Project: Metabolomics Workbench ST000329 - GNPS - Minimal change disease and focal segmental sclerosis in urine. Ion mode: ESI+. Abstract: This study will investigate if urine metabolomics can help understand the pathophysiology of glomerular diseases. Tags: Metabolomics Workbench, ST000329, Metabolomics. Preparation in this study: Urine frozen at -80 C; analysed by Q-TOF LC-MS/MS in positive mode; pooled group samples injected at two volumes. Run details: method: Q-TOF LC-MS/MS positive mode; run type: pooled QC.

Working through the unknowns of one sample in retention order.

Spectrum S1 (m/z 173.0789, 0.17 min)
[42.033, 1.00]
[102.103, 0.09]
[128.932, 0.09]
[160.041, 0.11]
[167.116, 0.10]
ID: Unassigned.

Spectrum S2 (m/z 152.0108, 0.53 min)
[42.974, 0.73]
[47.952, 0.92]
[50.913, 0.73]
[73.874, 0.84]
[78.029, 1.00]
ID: Best ion formula, uncertain: C3H7NO4P+. Some main peaks are unassigned, so the spectrum may be mixed.

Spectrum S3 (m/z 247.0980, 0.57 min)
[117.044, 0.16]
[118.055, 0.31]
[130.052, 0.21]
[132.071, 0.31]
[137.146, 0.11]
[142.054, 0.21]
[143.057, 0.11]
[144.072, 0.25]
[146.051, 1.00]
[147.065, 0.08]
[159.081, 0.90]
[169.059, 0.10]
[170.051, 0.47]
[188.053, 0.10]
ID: Neutral losses: C5H7NO3 to 118.055.

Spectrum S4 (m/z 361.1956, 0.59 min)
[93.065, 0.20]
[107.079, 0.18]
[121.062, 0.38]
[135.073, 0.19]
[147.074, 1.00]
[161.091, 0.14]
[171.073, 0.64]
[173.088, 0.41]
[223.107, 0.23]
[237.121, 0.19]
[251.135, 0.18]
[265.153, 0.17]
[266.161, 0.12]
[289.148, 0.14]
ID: No annotation.

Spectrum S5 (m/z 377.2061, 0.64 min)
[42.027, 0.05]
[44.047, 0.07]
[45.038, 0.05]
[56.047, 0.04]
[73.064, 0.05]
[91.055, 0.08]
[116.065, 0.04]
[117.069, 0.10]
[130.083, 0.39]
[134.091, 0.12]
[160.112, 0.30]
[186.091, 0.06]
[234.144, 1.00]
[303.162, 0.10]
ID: Not annotated.

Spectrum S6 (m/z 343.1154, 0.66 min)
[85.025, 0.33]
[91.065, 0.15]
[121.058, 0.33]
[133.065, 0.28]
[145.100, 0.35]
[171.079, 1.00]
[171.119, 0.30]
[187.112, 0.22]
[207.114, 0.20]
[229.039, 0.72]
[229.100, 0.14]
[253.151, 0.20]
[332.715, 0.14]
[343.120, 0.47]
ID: Best ion formula, uncertain: C17H20NaO6+.

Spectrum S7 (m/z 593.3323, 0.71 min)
[180.102, 0.78] [C10H14NO2+]
[303.169, 1.00] [C17H23N2O3+]
[343.172, 0.08]
[468.250, 0.13] [C31H34NO3+]
ID: Tentatively Urobilinogen, CCC1=C(C)C(Cc2[nH]c(Cc3[nH]c(CC4NC(=O)C(C)=C4CC)c(C)c3CCC(=O)O)c(CCC(=O)O)c2C)NC1=O (C33H44N4O6, [M+H]+). Likely class: Tetrapyrroles and derivatives. (p = 0.70).
Possible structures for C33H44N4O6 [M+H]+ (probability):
  Urobilinogen, CCC1=C(C)C(Cc2[nH]c(Cc3[nH]c(CC4NC(=O)C(C)=C4CC)c(C)c3CCC(=O)O)c(CCC(=O)O)c2C)NC1=O: 70%
  CCC1=C(C)C(Cc2[nH]c(Cc3[nH]c(CC4NC(=O)C(CC)=C4C)c(C)c3CCC(=O)O)c(CCC(=O)O)c2C)NC1=O: 6%
  other: 24%

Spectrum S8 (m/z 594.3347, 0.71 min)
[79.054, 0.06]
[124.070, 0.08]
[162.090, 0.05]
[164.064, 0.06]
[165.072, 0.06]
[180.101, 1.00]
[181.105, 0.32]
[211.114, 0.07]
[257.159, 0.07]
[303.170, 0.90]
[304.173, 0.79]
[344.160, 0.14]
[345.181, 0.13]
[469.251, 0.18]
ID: Tentatively Urobilinogen, CCC1=C(C)C(Cc2[nH]c(Cc3[nH]c(CC4NC(=O)C(C)=C4CC)c(C)c3CCC(=O)O)c(CCC(=O)O)c2C)NC1=O (C33H44N4O6, [M+H]+). The selected precursor is its M+1 isotope peak. (p = 0.52)

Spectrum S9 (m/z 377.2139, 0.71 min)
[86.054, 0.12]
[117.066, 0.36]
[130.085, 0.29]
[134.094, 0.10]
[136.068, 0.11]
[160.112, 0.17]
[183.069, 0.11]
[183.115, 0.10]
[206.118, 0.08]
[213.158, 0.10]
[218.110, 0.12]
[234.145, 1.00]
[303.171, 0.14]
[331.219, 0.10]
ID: Unknown.

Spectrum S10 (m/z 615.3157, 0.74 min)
[202.087, 0.34] [C12H12NO2+]
[254.246, 0.05] [C16H32NO+]
[311.134, 0.10]
[313.150, 1.00]
[315.140, 0.06] [C14H20N4NaO3+]
[325.148, 0.55]
[337.132, 0.07]
[366.166, 0.04]
[367.161, 0.12]
[425.175, 0.06]
[488.311, 0.07]
[490.238, 0.33]
[491.224, 0.07] [C25H32N4NaO5+]
[615.316, 0.55] [precursor]
ID: Best ion formula, uncertain: C33H44N4NaO6+. Likely class: Tetrapyrroles and derivatives. (p = 0.66).
Possible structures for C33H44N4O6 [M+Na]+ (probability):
  Urobilinogen, CCC1=C(C)C(Cc2[nH]c(Cc3[nH]c(CC4NC(=O)C(C)=C4CC)c(C)c3CCC(=O)O)c(CCC(=O)O)c2C)NC1=O: 46%
  other: 54%

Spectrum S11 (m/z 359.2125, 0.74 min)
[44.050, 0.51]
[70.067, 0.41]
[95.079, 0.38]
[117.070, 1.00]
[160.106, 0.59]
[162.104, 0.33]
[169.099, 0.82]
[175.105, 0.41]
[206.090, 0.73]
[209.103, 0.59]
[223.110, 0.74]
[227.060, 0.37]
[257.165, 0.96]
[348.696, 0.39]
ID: Not annotated.

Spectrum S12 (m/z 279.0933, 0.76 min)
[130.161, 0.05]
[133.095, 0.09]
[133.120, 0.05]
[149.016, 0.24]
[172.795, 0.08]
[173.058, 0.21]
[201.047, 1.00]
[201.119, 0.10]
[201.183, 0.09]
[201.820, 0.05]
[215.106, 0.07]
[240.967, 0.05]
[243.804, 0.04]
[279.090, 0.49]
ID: Best ion formula, uncertain: C18H16OP+.

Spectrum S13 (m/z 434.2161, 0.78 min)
[114.090, 1.00] [C6H12NO+]
[132.100, 0.05]
[195.070, 0.13]
[207.061, 0.06]
[285.115, 0.13] [C20H15NO+•]
[434.212, 0.15] [precursor]
ID: [M+H]+ of C23H31NO7; probably mycophenolate mofetil, COc1c(C)c2c(c(O)c1CC=C(C)CCC(=O)OCCN1CCOCC1)C(=O)OC2 or a near isomer. A better scan would help confirm this. (p = 0.71).
Possible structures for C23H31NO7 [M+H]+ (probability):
  mycophenolate mofetil, COc1c(C)c2c(c(O)c1CC=C(C)CCC(=O)OCCN1CCOCC1)C(=O)OC2: 41%
  COc1c(C)c2c(c(O)c1CC=C(C)CCC(=O)OC(C)N1CCOCC1)C(=O)OC2: 5%
  COc1c(C)c2c(c(OCCN3CCOCC3)c1CC=C(C)CCC(=O)O)C(=O)OC2: 5%
  COc1c(O)c2c(c(C)c1CC=C(C)CCC(=O)OCCN1CCOCC1)COC2=O: 4%
  COc1c(C)c2c(c(O)c1CC=C(C)CCC(=O)OCCN1CCOCC1)C(=O)CO2: 3%
  other: 42%

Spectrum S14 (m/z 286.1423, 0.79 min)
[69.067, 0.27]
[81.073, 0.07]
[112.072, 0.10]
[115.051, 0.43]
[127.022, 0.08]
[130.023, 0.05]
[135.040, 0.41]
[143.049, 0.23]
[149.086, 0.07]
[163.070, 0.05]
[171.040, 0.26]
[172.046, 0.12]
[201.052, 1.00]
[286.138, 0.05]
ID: Best ion formula, uncertain: C17H20NO3+. A better scan would help confirm this. Some main peaks are unassigned, so the spectrum may be mixed.

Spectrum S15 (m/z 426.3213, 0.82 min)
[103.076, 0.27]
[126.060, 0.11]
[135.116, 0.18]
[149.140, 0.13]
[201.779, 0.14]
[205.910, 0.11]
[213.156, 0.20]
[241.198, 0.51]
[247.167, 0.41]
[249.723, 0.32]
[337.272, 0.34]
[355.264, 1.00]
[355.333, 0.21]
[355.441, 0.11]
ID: Best ion formula, uncertain: C24H44NO5+. Some main peaks are unassigned, so the spectrum may be mixed.

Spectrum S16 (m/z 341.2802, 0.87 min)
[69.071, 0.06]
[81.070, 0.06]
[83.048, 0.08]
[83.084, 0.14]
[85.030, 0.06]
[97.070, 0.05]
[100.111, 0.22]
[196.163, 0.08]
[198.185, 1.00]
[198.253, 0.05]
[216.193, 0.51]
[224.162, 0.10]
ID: No annotation.

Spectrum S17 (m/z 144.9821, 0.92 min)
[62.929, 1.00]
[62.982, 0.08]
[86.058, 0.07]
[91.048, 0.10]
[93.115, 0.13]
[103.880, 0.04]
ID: Likely inorganic or metal-containing ion. (p = 0.65)

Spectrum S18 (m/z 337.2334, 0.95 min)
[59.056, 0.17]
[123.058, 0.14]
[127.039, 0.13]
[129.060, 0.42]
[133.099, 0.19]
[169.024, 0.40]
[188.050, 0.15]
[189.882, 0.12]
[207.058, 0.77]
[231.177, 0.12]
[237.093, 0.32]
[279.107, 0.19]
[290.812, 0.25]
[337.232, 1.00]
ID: Not annotated.

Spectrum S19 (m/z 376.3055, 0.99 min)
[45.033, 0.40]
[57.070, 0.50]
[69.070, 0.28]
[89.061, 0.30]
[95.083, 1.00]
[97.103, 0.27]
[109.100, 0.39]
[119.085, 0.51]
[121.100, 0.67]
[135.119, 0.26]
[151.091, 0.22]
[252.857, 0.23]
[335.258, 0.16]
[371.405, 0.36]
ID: Best ion formula, uncertain: C20H42NO5+. Some main peaks are unassigned, so the spectrum may be mixed.

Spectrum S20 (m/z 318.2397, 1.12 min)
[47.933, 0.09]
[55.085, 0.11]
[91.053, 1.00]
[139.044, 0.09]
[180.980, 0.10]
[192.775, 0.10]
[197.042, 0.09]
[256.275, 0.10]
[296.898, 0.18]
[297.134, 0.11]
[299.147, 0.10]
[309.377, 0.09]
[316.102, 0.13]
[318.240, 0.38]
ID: Best ion formula, uncertain: C18H33NNaO2+. This ion alone may not settle the call.

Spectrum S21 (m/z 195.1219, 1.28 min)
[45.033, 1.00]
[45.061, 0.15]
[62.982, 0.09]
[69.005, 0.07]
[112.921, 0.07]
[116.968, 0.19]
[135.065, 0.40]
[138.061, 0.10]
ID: Ranked ion formulas (unconfirmed): C8H19O5+, score 0.20.

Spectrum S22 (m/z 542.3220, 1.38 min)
[86.101, 0.11]
[104.108, 0.78] [C5H14NO+]
[113.870, 0.07]
[146.979, 0.70]
[227.216, 0.07]
[259.734, 0.07]
[343.138, 0.07]
[400.792, 0.07]
[410.325, 0.07]
[427.001, 0.07]
[483.245, 1.00] [C23H41NaO7P+ (loss of C3H9N)]
[487.475, 0.15]
[531.218, 0.08]
[542.322, 0.41] [precursor]
ID: Tentatively the lipid LPC 18:2 (C26H50NO7P, [M+Na]+). (p = 0.58)

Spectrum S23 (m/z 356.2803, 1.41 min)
[43.052, 0.08]
[43.070, 0.06]
[45.033, 0.82] [C2H5O+]
[45.062, 0.11]
[57.070, 1.00] [C4H9+]
[59.060, 0.06]
[95.048, 0.14]
[106.085, 0.14]
[121.066, 0.66]
[121.142, 0.06]
[147.077, 0.05]
[163.101, 0.07]
[165.087, 0.37]
[183.098, 0.09]
ID: Best ion formula, uncertain: C20H38NO4+. (p = 0.53).
Possible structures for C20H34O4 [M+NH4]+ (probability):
  CC(C)(C)CC(C)(C)c1ccc(OCCOCCOCCO)cc1: 22%
  other: 78%

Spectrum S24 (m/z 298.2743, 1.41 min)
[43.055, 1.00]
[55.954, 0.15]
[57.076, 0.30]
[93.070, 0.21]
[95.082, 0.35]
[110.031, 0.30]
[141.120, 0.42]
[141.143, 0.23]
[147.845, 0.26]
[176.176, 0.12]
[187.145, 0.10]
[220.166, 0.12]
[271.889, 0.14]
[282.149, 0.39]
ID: Composition C18H36NO2+; not identified further. Some main peaks are unassigned, so the spectrum may be mixed.

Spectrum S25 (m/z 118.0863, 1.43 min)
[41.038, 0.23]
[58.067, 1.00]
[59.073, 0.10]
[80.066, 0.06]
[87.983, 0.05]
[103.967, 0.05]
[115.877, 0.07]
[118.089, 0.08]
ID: Composition C5H12NO2+; not identified further. Some main peaks are unassigned, so the spectrum may be mixed.

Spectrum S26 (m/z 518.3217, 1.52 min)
[146.987, 0.41]
[234.186, 0.21]
[257.054, 0.22]
[285.048, 0.10]
[303.165, 0.10]
[313.274, 1.00] [C19H37O3+]
[313.322, 0.17]
[318.759, 0.10]
[331.109, 0.14]
[332.121, 0.34] [C12H24NNaO6P+]
[444.880, 0.18]
[456.736, 0.11]
[459.258, 0.12]
[473.810, 0.10]
ID: Tentatively the lipid LPC 16:0 (C24H50NO7P, [M+Na]+). (p = 0.50)

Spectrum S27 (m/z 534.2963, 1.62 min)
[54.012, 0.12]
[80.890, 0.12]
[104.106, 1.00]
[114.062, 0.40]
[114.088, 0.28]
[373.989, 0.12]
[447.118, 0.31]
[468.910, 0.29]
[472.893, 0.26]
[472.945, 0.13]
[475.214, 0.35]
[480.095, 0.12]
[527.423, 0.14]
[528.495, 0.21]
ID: Composition C24H50KNO7P+; not identified further. This ion alone may not settle the call. Some main peaks are unassigned, so the spectrum may be mixed.

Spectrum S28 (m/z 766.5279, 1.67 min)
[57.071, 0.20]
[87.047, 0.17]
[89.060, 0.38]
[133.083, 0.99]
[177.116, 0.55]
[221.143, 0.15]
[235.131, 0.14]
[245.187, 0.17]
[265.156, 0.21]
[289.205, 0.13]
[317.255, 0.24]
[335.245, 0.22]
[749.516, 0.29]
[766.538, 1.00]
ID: Best ion formula, uncertain: C39H76NO13+. A better scan would help confirm this.

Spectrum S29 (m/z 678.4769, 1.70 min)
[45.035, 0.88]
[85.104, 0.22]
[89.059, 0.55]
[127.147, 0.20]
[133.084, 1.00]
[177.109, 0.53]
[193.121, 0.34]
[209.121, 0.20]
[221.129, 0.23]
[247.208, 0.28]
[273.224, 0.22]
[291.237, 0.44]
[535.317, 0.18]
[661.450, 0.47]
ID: Best ion formula, uncertain: C35H68NO11+. A better scan would help confirm this.
